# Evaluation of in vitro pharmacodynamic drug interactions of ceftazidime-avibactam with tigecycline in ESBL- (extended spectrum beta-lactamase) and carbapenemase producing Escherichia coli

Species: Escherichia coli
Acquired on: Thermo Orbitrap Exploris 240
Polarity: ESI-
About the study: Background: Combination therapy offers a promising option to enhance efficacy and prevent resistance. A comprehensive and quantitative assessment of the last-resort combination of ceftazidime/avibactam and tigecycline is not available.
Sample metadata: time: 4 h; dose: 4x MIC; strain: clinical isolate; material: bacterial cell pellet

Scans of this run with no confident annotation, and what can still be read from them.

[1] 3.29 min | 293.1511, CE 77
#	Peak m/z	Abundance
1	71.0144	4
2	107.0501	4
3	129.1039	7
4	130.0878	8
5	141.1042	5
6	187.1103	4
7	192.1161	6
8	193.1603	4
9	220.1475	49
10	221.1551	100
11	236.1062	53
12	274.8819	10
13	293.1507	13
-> Candidate ion formulas, none certain: C15H21N2O4- (score 0.96, explains 84%). Top candidate: [M-H]- of C15H22N2O4. If C15H21N2O4-: assigned ions: 221.1551 C14H21O2-, 141.1042 C7H13N2O-, 130.0878 C6H12NO2-, 129.1039 C6H13N2O-, 107.0501 C7H7O-. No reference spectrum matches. The spectrum may be mixed.

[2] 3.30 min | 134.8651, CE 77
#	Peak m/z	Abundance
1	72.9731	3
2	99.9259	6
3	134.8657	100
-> Likely inorganic or metal-containing ion. A better scan would help confirm this.

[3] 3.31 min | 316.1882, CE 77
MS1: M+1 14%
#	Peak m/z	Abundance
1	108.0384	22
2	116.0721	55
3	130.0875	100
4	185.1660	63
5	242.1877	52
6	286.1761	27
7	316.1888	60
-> Tentatively Ser-Val-Leu, CC(C)CC(NC(=O)C(NC(=O)C(N)CO)C(C)C)C(=O)O or a related isomer (C14H27N3O5, [M-H]-). Likely class: Carboxylic acids and derivatives.
Ranked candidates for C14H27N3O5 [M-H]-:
  Ser-Val-Leu, CC(C)CC(NC(=O)C(NC(=O)C(N)CO)C(C)C)C(=O)O 7%
  Ser-Val-Ile, CCC(C)C(NC(=O)C(NC(=O)C(N)CO)C(C)C)C(=O)O 3%
  not listed 90%
Peak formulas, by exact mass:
  316.1888 precursor
  242.1877 C12H24N3O2- (loss of C2H2O3)
  185.1660 C10H21N2O-
  130.0875 C6H12NO2-
  116.0721 C5H10NO2-

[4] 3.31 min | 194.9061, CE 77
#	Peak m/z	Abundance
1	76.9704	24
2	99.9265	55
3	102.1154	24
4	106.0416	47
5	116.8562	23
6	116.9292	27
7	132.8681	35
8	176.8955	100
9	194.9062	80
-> Likely inorganic or metal-containing ion.

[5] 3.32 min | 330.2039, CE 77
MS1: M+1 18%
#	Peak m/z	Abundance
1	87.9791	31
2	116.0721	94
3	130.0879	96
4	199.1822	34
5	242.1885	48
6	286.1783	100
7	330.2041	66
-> The ion is C15H28N3O5-. A better scan would help confirm this.
Ranked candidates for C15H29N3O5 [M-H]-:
  Ser-Leu-Leu, CC(C)CC(NC(=O)C(CC(C)C)NC(=O)C(N)CO)C(=O)O 27%
  Ser-Ile-Leu, CCC(C)C(NC(=O)C(N)CO)C(=O)NC(CC(C)C)C(=O)O 8%
  Ser-Ile-Ile, CCC(C)C(NC(=O)C(NC(=O)C(N)CO)C(C)CC)C(=O)O 7%
  Ser-Leu-Ile, CCC(C)C(NC(=O)C(CC(C)C)NC(=O)C(N)CO)C(=O)O 6%
  Ile-Ser-Ile, CCC(C)C(N)C(=O)NC(CO)C(=O)NC(C(=O)O)C(C)CC 6%
  not listed 46%
Peak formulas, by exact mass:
  330.2041 precursor
  286.1783 C13H24N3O4- (loss of C2H4O)
  242.1885 C12H24N3O2- (loss of C3H4O3)
  199.1822 C11H23N2O-
  130.0879 C6H12NO2-
  116.0721 C5H10NO2-

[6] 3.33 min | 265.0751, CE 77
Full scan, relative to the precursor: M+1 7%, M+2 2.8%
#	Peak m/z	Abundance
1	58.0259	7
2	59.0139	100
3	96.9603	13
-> Tentative composition C10H17O6S-.
Peak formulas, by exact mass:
  96.9603 HO4S-
  59.0139 C2H3O2-

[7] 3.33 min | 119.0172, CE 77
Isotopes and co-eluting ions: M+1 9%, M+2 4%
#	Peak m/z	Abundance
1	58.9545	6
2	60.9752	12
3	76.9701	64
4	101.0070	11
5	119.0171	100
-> Tentative composition C4H7O2S-. Likely class: Sulfonyls.
Peak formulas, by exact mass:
  119.0171 precursor
  101.0070 C4H5OS- (loss of H2O)
  76.9701 CHO2S- (loss of C3H6)
  60.9752 CHOS- (loss of C3H6O)

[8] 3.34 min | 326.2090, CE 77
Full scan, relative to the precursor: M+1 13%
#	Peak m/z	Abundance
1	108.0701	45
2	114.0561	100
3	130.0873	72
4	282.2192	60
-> Tentative composition C16H28N3O4-.
Ranked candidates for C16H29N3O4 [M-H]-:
  Ile-Val-Pro, CCC(C)C(N)C(=O)NC(C(=O)N1CCCC1C(=O)O)C(C)C 25%
  Val-Leu-Pro, CC(C)CC(NC(=O)C(N)C(C)C)C(=O)N1CCCC1C(=O)O 5%
  Diprotin B, CC(C)CC(NC(=O)C1CCCN1C(=O)C(N)C(C)C)C(=O)O 5%
  CCC(C)C(NC(=O)C1CCCN1C(=O)C(N)C(C)C)C(=O)O 5%
  Val-Ile-Pro, CCC(C)C(NC(=O)C(N)C(C)C)C(=O)N1CCCC1C(=O)O 4%
  not listed 56%
Peak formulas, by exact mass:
  282.2192 C15H28N3O2- (loss of CO2)
  130.0873 C6H12NO2-
  114.0561 C5H8NO2-
  108.0701 C6H8N2-•

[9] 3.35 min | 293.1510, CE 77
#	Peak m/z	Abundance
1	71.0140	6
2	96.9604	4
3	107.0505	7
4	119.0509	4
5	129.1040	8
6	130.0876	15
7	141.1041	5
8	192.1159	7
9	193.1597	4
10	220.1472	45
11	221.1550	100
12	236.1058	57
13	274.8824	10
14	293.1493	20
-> Candidate ion formulas, none certain: C15H21N2O4- (score 0.96, explains 84%). Top candidate: [M-H]- of C15H22N2O4. If C15H21N2O4-: fragments: 221.1550 C14H21O2-, 193.1597 C13H21O-, 141.1041 C7H13N2O-, 130.0876 C6H12NO2-, 129.1040 C6H13N2O-, 107.0505 C7H7O-, 71.0140 C3H3O2-. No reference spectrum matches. The spectrum may be mixed.

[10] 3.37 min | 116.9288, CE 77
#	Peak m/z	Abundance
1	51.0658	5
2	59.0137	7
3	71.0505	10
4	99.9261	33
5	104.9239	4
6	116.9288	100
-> No formula scored well. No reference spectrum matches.

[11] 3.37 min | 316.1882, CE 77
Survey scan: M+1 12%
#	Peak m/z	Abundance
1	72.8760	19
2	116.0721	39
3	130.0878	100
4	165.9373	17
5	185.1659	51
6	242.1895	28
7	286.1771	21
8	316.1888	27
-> Tentatively Ser-Val-Leu, CC(C)CC(NC(=O)C(NC(=O)C(N)CO)C(C)C)C(=O)O or a related isomer (C14H27N3O5, [M-H]-).
Peak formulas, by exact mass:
  316.1888 precursor
  286.1771 C13H24N3O4- (loss of CH2O)
  185.1659 C10H21N2O-
  130.0878 C6H12NO2-
  116.0721 C5H10NO2-

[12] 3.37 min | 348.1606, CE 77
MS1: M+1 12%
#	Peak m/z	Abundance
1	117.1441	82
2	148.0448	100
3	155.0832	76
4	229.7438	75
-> Tentatively Thr-Val-Met, CSCCC(NC(=O)C(NC(=O)C(N)C(C)O)C(C)C)C(=O)O or a related isomer (C14H27N3O5S, [M-H]-). A better scan would help confirm this.
Ranked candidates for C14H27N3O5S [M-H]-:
  Thr-Val-Met, CSCCC(NC(=O)C(NC(=O)C(N)C(C)O)C(C)C)C(=O)O 37%
  not listed 63%
Peak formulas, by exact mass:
  155.0832 C7H11N2O2-
  148.0448 C5H10NO2S-

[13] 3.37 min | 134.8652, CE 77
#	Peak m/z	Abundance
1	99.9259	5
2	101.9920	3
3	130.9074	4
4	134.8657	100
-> Likely inorganic or metal-containing ion. A better scan would help confirm this. The spectrum may be mixed.

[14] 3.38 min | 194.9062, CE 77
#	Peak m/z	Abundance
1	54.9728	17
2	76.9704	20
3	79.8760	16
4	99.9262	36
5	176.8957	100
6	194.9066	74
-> Likely inorganic or metal-containing ion.

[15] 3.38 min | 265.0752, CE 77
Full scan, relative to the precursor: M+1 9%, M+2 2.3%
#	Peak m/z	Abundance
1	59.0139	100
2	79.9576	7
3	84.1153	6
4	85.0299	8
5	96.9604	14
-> C10H17O6S-; most likely C10H18O6S as [M-H]-. No structure assigned. A better scan would help confirm this.
Peak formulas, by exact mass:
  96.9604 HO4S-
  85.0299 C4H5O2-
  59.0139 C2H3O2-

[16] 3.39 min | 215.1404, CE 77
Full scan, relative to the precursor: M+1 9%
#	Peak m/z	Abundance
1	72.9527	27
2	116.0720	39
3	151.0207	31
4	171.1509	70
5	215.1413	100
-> Tentatively Valylvaline, CC(C)C(N)C(=O)NC(C(=O)O)C(C)C or a related isomer (C10H20N2O3, [M-H]-).
Ranked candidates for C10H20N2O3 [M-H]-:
  Valylvaline, CC(C)C(N)C(=O)NC(C(=O)O)C(C)C 60%
  3-methyl-2-[[2-(propylamino)acetyl]amino]butanoic acid, CCCNCC(=O)NC(C(=O)O)C(C)C 8%
  2-(2-aminopentanoylamino)-3-methylbutanoic acid, CCCC(N)C(=O)NC(C(=O)O)C(C)C 4%
  not listed 28%
Peak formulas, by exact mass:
  215.1413 precursor
  171.1509 C9H19N2O- (loss of CO2)
  116.0720 C5H10NO2- (loss of C5H9NO)

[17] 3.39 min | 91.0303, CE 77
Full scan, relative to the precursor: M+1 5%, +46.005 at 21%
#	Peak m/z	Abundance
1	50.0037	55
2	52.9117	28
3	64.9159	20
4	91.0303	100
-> C5H3N2-; most likely C5H4N2 as [M-H]-. No structure assigned.
Ranked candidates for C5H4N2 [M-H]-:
  Pyrrole-2-carbonitrile, N#Cc1ccc[nH]1 37%
  1H-pyrrole-3-carbonitrile, N#Cc1cc[nH]c1 6%
  not listed 57%
Peak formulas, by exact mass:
  91.0303 precursor
  50.0037 C3N- (loss of C2H3N)

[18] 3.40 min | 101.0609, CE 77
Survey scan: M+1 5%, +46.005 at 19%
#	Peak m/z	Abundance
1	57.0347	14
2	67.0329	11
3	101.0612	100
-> The ion is C5H9O2-. A better scan would help confirm this.
Ranked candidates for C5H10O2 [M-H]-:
  isovalerate, CC(C)CC(=O)O 26%
  Pivalic acid, CC(C)(C)C(=O)O 5%
  not listed 69%
Peak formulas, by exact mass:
  101.0612 precursor
  57.0347 C3H5O- (loss of C2H4O)

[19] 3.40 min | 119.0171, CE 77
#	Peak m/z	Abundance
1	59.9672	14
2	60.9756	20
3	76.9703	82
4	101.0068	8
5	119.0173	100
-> Tentative composition C4H7O2S-.
Peak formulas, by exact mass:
  119.0173 precursor
  101.0068 C4H5OS- (loss of H2O)
  76.9703 CHO2S- (loss of C3H6)
  60.9756 CHOS- (loss of C3H6O)

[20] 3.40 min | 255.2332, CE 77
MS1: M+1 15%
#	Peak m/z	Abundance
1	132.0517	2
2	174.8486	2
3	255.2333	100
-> Tentative composition C16H31O2-. A better scan would help confirm this.

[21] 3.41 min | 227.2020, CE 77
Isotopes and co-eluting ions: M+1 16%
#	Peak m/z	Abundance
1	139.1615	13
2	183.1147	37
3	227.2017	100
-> The ion is C14H27O2-. A better scan would help confirm this.

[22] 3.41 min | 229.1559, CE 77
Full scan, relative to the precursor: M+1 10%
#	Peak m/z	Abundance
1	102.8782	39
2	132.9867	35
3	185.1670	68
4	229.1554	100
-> C11H21N2O3-; most likely C11H22N2O3 as [M-H]-. No structure assigned.

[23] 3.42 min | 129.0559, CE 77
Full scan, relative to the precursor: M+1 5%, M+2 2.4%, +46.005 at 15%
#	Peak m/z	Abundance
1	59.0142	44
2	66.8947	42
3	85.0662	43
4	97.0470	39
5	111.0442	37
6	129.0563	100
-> C6H9O3-; most likely C6H10O3 as [M-H]-. No structure assigned.

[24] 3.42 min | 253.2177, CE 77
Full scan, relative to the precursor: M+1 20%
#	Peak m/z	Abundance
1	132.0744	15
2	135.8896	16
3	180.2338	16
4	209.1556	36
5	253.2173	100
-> Tentatively the lipid FA 16:1 (C16H30O2, [M-H]-).

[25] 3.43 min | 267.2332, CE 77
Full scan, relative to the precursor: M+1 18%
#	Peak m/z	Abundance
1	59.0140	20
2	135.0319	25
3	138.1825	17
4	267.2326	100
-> Tentative composition C17H31O2-. A better scan would help confirm this.

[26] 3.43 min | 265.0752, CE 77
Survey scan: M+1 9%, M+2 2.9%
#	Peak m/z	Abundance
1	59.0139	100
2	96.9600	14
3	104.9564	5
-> Tentative composition C10H17O6S-.
Peak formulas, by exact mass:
  96.9600 HO4S-
  59.0139 C2H3O2-

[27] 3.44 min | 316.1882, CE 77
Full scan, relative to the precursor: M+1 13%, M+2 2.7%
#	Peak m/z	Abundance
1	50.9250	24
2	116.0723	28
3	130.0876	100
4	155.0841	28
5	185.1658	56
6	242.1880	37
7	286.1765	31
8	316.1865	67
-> Tentatively Ser-Val-Leu, CC(C)CC(NC(=O)C(NC(=O)C(N)CO)C(C)C)C(=O)O or a related isomer (C14H27N3O5, [M-H]-).
Peak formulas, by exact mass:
  316.1865 precursor
  242.1880 C12H24N3O2- (loss of C2H2O3)
  185.1658 C10H21N2O-
  130.0876 C6H12NO2-
  116.0723 C5H10NO2-

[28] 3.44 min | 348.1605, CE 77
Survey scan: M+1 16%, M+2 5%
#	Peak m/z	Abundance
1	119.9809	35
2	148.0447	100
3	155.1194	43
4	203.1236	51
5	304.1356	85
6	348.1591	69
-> Tentatively Thr-Val-Met, CSCCC(NC(=O)C(NC(=O)C(N)C(C)O)C(C)C)C(=O)O or a related isomer (C14H27N3O5S, [M-H]-).
Ranked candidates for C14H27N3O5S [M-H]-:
  Thr-Val-Met, CSCCC(NC(=O)C(NC(=O)C(N)C(C)O)C(C)C)C(=O)O 24%
  not listed 76%
Peak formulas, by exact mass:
  348.1591 precursor
  203.1236 C9H19N2OS-
  155.1194 C8H15N2O-
  148.0447 C5H10NO2S-

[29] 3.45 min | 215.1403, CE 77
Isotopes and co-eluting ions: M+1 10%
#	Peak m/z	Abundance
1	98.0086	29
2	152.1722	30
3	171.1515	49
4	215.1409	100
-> Tentative composition C10H19N2O3-. A better scan would help confirm this.
